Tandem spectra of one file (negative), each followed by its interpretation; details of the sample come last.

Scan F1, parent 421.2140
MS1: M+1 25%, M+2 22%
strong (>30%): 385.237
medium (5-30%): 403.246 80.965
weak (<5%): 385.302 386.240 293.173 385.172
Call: Likely formula C24H34O4 ([M+Cl]-, ion C24H34ClO4-). This ion alone may not settle the call. It comes off at 5.0 min. CE 30.
Fragment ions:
m/z 385.237 C24H33O4-

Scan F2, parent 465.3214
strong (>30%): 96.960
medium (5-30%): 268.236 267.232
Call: Best ion formula, uncertain: C27H45O6-. This ion alone may not settle the call. The spectrum may be mixed. It comes off at 5.7 min. CE 30.

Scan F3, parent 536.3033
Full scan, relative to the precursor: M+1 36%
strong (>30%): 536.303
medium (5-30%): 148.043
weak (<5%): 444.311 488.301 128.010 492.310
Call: Likely formula C29H47NO6S ([M-H]-, ion C29H46NO6S-). It comes off at 4.6 min. CE 30.
Chance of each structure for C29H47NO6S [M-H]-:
CSCCC(NC(=O)CCC(C)C1CCC2C3C(O)CC4CC(=O)CCC4(C)C3CC(O)C12C)C(=O)O (in silico) (0.12)
CSCCC(NC(=O)C=CC(C)C1CCC2C3C(O)CC4CC(O)CCC4(C)C3CC(O)C12C)C(=O)O (in silico) (0.04)
CSCCC(NC(=O)CCC(C)C1CCC2C3C(O)CC4CC(O)CCC4(C)C3CC(=O)C12C)C(=O)O (in silico) (0.03)
none of these (0.81)
Fragment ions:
m/z 536.303 precursor
m/z 488.301 C28H42NO6-
m/z 444.311 C27H42NO4-
m/z 148.043 C5H10NO2S-

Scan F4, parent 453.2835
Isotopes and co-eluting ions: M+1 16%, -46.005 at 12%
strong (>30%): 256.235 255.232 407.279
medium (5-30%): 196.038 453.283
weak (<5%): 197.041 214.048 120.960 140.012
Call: The ion is C25H41O7-. A better scan would help confirm this. It comes off at 5.6 min. CE 30.
Fragment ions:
m/z 453.283 precursor
m/z 407.279 C24H39O5-
m/z 255.232 C16H31O2-
m/z 196.038 C9H8O5-•

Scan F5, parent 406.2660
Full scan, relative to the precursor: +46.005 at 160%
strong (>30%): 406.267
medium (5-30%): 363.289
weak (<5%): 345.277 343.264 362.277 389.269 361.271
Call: Best ion formula, uncertain: C24H37O5-. What was isolated is the M+1 isotope of that ion. It comes off at 4.9 min. CE 30.

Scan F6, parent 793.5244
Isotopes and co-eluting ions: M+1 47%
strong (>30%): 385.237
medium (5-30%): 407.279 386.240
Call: Best ion formula, uncertain: C48H73O9-. This ion alone may not settle the call. It comes off at 5.0 min. CE 30.
Fragment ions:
m/z 407.279 C24H39O5-
m/z 385.237 C24H33O4-

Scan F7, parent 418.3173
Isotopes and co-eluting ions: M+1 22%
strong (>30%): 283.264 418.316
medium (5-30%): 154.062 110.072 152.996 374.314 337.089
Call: Ranked ion formulas (unconfirmed): C22H44NO6- 0.13. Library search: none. It comes off at 5.3 min. CE 30.

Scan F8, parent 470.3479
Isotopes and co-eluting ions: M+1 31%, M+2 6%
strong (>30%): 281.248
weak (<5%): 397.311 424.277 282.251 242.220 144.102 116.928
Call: Ranked ion formulas (unconfirmed): C26H48NO6- 0.87. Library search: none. It comes off at 5.5 min. CE 30.

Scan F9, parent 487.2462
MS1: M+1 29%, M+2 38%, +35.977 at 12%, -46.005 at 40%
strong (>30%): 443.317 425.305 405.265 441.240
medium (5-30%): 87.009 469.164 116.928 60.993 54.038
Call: The ion is C25H40ClO7-. This ion alone may not settle the call. It comes off at 5.1 min. CE 30.

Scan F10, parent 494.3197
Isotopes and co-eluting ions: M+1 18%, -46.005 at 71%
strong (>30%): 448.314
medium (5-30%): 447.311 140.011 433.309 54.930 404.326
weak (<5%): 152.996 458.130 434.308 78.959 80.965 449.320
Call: The ion is C28H45O7-. What was isolated is the M+1 isotope of that ion. It comes off at 5.4 min. CE 30.

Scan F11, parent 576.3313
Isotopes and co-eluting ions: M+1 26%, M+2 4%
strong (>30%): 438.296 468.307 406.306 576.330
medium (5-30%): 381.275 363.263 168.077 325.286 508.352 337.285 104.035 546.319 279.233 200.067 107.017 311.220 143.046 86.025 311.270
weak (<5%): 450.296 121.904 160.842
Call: No formula scored well. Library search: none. It comes off at 5.6 min. CE 30.

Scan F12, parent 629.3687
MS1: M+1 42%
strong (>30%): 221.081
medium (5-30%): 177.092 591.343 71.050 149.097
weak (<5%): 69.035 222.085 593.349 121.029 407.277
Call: No formula scored well. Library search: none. It comes off at 4.8 min. CE 30.

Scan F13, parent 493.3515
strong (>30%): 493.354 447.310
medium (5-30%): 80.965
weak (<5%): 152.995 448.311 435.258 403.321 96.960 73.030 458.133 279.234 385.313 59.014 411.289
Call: Losses from the precursor: C2H6O to 447.310. No formula scored well. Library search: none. The spectrum may be mixed. It comes off at 5.5 min. CE 30.

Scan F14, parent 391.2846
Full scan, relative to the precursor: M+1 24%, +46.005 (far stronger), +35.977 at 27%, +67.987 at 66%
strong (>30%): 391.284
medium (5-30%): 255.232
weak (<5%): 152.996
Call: The ion is C24H39O4-. Possibly formed in the source. It comes off at 5.4 min. CE 30.
Fragment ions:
m/z 391.284 precursor
m/z 255.232 C16H31O2-

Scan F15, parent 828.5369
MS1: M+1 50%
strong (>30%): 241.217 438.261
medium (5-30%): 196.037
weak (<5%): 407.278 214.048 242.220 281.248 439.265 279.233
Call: Best ion formula, uncertain: C44H79NO11P-. It comes off at 5.4 min. CE 30.
Fragment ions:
m/z 438.261 C20H41NO7P-
m/z 241.217 C15H29O2-
m/z 196.037 C5H11NO5P-

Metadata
Species: Mus musculus
MS platform: Thermo Orbitrap Exploris 120
Study design: Young mice were gavaged with sodium fluoride at low or high dose or with saline for 8 weeks to test how fluoride affects the intestinal barrier and gut microbiota. Ileal contents were profiled by untargeted metabolomics to link metabolite changes to barrier and cytoskeleton effects.
Run details: material: ileal contents; extract: 80% methanol-water; time: 8 weeks; treatment: sodium fluoride (gavage); strain: C57BL/6J; dose: 12 mg/kg
Dataset: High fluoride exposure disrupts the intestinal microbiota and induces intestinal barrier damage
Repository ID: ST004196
